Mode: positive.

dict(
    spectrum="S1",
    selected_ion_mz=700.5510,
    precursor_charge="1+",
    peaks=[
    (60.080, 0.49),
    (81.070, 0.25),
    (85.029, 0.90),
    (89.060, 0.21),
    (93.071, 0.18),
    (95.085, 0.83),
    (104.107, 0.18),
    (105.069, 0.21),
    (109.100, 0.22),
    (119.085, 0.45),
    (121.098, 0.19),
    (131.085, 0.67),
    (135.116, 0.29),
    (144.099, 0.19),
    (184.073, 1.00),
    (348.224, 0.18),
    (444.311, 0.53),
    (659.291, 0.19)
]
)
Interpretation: By mass alone: 135.116 C10H15+, 131.085 C10H11+, 119.085 C9H11+, 104.107 C5H14NO+, 95.085 C7H11+, 93.071 C7H9+, 89.060 C4H9O2+, 85.029 C4H5O2+, 81.070 C6H9+, 60.080 C3H10N+. Often a marker: 104.107 (choline), 89.060 (polyethylene glycol unit), 85.029 (the acylcarnitine marker); isomers are possible. Retention time: 7.7 min.

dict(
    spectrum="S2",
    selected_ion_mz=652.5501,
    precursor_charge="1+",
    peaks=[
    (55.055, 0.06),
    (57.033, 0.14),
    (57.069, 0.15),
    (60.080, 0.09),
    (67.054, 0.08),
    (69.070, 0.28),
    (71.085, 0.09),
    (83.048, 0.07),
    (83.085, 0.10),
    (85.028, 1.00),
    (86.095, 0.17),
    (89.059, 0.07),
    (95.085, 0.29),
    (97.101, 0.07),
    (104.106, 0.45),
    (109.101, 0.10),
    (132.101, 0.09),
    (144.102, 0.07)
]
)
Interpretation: Tentative composition C39H74NO6+. Another ion of the same compound would help confirm this. Retention time: 7.7 min.
Peak assignments: m/z 144.102 C7H14NO2+; m/z 132.101 C6H14NO2+; m/z 109.101 C8H13+; m/z 104.106 C5H14NO+; m/z 97.101 C7H13+; m/z 95.085 C7H11+; m/z 85.028 C4H5O2+; m/z 83.085 C6H11+; m/z 71.085 C5H11+; m/z 69.070 C5H9+; m/z 67.054 C5H7+; m/z 60.080 C3H10N+; m/z 57.069 C4H9+; m/z 57.033 C3H5O+; m/z 55.055 C4H7+

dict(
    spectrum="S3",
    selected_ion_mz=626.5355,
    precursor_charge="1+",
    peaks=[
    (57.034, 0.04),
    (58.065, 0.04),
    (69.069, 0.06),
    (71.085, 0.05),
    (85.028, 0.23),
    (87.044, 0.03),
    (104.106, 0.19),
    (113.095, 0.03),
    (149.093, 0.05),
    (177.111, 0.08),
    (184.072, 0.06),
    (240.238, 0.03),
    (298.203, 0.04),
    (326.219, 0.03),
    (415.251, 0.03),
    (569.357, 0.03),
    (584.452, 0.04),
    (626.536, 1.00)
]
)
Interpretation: Tentative composition C37H72NO6+. This spectrum alone may not be enough to confirm it. Retention time: 7.7 min.
Peak assignments: m/z 626.536 precursor; m/z 87.044 C4H7O2+; m/z 85.028 C4H5O2+; m/z 71.085 C5H11+; m/z 69.069 C5H9+; m/z 57.034 C3H5O+

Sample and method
Species: Tunicata
Instrument: 6545 Q-TOF LC/MS
Preparation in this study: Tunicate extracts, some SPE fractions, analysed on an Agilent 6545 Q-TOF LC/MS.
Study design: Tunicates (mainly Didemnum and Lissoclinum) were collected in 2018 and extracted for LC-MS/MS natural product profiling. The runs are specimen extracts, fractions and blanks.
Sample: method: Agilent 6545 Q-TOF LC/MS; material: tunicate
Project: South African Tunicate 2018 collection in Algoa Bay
